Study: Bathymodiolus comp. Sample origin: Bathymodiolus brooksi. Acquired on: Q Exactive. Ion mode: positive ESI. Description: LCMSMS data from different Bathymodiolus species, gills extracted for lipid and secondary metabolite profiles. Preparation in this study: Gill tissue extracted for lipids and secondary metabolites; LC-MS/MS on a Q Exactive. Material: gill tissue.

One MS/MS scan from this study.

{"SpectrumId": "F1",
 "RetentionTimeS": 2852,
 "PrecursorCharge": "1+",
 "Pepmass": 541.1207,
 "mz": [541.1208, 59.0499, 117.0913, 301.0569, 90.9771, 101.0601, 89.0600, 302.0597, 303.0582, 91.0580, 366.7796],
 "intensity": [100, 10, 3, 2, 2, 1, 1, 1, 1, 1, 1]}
By mass alone: 117.0913 C6H13O2+, 101.0601 C5H9O2+, 89.0600 C4H9O2+.
